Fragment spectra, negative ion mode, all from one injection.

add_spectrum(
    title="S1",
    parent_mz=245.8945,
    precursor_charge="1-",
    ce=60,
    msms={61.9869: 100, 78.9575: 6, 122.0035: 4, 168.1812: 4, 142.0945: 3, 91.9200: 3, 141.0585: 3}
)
Reads as inorganic or metal-containing ion. Estimated probability 0.65. Eluted at 312 s.

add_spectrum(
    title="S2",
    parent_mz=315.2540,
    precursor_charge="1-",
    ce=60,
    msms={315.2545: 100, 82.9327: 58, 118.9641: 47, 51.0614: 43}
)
Ion formula probably C18H35O4-. Much of the strong signal is not assigned to this ion. Eluted at 316 s.

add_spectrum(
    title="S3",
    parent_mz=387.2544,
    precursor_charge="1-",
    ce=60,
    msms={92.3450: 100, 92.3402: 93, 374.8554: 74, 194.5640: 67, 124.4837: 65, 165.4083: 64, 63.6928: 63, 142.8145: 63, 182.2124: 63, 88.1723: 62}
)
Ion formula probably C24H35O4-. Much of the strong signal is not assigned to this ion. Eluted at 293 s.

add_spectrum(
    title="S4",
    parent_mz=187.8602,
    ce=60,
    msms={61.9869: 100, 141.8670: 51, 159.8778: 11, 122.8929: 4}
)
Reads as inorganic or metal-containing ion. Estimated probability 0.80. Eluted at 308 s.

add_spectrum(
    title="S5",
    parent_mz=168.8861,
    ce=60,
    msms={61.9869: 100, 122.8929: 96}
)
Reads as inorganic or metal-containing ion. Estimated probability 0.80. Eluted at 303 s.

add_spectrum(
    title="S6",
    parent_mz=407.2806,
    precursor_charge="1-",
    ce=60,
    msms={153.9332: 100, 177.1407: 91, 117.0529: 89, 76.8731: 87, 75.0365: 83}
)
Ion formula probably C24H39O5-. Much of the strong signal is not assigned to this ion. Eluted at 302 s.

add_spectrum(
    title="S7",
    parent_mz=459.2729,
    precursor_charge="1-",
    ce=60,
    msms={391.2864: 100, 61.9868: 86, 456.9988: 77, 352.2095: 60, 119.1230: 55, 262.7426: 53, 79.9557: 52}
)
Composition C25H40NaO6-; not identified further. Another ion of the same compound would help confirm this. Much of the strong signal is not assigned to this ion. Eluted at 315 s.

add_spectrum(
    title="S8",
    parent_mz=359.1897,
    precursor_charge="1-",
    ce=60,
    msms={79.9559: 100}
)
Ion formula probably C18H31O5S-. Another ion of the same compound would help confirm this. Eluted at 301 s.

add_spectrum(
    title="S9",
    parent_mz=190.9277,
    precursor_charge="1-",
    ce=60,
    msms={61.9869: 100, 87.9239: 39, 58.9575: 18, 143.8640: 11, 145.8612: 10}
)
Reads as inorganic or metal-containing ion. Estimated probability 0.80. Eluted at 297 s.

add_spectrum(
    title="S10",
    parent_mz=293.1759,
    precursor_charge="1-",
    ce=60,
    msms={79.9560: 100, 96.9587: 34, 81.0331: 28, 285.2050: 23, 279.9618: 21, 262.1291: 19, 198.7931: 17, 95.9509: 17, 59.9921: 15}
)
Ion formula probably C17H25O4-. Much of the strong signal is not assigned to this ion. Eluted at 304 s.

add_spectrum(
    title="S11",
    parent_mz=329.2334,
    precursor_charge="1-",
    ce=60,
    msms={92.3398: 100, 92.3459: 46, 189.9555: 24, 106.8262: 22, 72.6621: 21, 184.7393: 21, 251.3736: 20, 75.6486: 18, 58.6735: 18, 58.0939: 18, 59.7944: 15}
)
Ion formula probably C18H33O5-. This scan alone may not settle the call. Much of the strong signal is not assigned to this ion. Eluted at 314 s.

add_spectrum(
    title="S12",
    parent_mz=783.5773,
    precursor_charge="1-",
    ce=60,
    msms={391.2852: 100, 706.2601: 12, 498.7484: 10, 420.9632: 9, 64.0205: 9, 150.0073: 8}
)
Ion formula probably C48H79O8-. Another ion of the same compound would help confirm this. Eluted at 314 s.

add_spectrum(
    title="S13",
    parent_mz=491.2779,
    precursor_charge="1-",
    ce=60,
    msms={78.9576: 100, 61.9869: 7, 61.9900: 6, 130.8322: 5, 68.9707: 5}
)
Ion formula probably C24H44O8P-. Eluted at 295 s.

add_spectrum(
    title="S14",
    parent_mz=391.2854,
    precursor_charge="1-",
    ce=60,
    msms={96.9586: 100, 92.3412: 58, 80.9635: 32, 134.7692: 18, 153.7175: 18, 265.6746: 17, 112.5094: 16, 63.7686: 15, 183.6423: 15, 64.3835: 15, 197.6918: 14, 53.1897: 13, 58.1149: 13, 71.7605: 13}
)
Ion formula probably C24H39O4-. This scan alone may not settle the call. Much of the strong signal is not assigned to this ion. Eluted at 302 s.

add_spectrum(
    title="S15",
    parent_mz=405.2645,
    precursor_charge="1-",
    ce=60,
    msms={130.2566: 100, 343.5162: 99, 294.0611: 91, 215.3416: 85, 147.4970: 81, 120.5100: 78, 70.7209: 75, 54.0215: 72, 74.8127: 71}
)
Ion formula probably C24H37O5-. This scan alone may not settle the call. Much of the strong signal is not assigned to this ion. Eluted at 312 s.

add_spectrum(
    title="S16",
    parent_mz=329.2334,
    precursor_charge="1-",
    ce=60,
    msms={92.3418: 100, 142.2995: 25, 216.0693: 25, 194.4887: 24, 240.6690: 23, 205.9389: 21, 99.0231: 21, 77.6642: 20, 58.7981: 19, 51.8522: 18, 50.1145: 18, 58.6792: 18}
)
Ion formula probably C18H33O5-. Much of the strong signal is not assigned to this ion. Eluted at 301 s.

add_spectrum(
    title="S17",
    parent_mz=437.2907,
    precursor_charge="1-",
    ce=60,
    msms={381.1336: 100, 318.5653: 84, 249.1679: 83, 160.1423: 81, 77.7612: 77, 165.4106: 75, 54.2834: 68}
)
Composition C25H41O6-; not identified further. This scan alone may not settle the call. Much of the strong signal is not assigned to this ion. Eluted at 299 s.

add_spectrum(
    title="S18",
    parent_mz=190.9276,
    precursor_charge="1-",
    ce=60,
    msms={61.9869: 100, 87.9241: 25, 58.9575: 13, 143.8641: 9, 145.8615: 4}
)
Reads as inorganic or metal-containing ion. Estimated probability 0.80. Eluted at 323 s.

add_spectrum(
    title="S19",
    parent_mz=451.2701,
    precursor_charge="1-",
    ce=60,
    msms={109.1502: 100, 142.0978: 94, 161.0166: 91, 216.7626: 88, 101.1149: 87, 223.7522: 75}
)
Ion formula probably C25H39O7-. Another ion of the same compound would help confirm this. Much of the strong signal is not assigned to this ion. Eluted at 306 s.

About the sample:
MS platform: Thermo Q Exactive Orbitrap
Preparation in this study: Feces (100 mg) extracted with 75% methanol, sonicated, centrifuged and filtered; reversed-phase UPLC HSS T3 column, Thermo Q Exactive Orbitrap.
Sample metadata: run type: pooled QC; duration: 2 weeks; material: Feces; chromatography: Reversed phase; ACQUITY UPLC HSS T3 (100 x 2.1mm, 1.8um)
Title: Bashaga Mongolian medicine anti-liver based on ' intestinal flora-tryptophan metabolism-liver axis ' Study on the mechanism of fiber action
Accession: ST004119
